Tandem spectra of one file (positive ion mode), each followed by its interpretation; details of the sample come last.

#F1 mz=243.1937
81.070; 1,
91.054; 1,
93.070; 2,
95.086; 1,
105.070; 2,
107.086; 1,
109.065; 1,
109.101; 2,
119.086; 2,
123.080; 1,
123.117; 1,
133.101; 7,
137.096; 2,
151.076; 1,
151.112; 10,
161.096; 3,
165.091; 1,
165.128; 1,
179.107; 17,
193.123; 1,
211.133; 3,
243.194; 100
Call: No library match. No confident formula. Small ions: 123.117 C9H15+, 109.101 C8H13+, 95.086 C7H11+. RT 414 s.

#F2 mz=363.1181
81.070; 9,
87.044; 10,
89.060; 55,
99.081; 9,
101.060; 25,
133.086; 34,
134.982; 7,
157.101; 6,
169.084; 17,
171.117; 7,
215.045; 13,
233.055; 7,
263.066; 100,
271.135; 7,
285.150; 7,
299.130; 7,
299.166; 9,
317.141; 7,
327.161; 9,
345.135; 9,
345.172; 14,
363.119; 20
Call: Reads as metal adduct ion. RT 349 s.

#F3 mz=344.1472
89.060; 15,
101.060; 100 = C5H9O2+,
133.086; 11,
177.112; 3,
189.091; 1,
217.087; 2,
217.122; 1,
235.097; 2,
245.081; 2,
245.118; 2,
263.092; 3,
263.128; 3,
273.113; 2,
281.103; 3,
291.087; 2,
291.123; 4,
309.097; 5,
309.134; 4,
326.123; 1,
327.108; 3,
327.144; 3,
327.202; 5
Call: Tentative composition C17H23NNaO5+. This ion alone may not settle the call. RT 206 s.

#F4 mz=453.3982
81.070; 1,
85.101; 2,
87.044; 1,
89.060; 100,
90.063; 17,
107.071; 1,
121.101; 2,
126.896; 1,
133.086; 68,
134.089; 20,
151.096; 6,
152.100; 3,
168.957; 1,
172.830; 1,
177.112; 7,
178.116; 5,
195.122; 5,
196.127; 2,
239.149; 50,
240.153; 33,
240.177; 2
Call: Tentatively CCCCCCCCCCCCCCOCCOCCOCCOCCOCCO or a related isomer (C24H50O6, [M+NH4]+). Class: Organooxygen compounds. The selected precursor is its M+1 isotope peak. RT 682 s.

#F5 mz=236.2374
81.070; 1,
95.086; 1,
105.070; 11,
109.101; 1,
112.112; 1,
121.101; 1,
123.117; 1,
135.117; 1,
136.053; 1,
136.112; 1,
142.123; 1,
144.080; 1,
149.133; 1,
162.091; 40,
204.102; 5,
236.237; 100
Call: Tentative composition C16H30N+. The call may need more than this one scan. RT 413 s.

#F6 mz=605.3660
86.097; 12 = C5H12N+,
89.060; 8,
95.049; 5 = C6H7O+,
99.044; 5 = C5H7O2+,
107.086; 5 = C8H11+,
109.101; 5 = C8H13+,
133.086; 5,
165.066; 8 = C8H9N2O2+,
252.135; 11 = C12H18N3O3+,
262.119; 100 = C13H16N3O3+,
264.135; 7 = C13H18N3O3+,
280.130; 25 = C13H18N3O4+,
333.192; 13,
351.203; 17 = C17H27N4O4+,
361.187; 28 = C18H25N4O4+,
375.201; 5,
379.198; 39 = C18H27N4O5+,
464.288; 8 = C23H38N5O5+,
474.274; 8,
492.282; 31 = C24H38N5O6+,
577.374; 8,
605.365; 7 = precursor
Call: Likely formula C30H48N6O7 ([M+H]+, ion C30H49N6O7+). RT 441 s.

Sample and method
Source given for the study: environmental samples
Mass spectrometer: Q Exactive
Study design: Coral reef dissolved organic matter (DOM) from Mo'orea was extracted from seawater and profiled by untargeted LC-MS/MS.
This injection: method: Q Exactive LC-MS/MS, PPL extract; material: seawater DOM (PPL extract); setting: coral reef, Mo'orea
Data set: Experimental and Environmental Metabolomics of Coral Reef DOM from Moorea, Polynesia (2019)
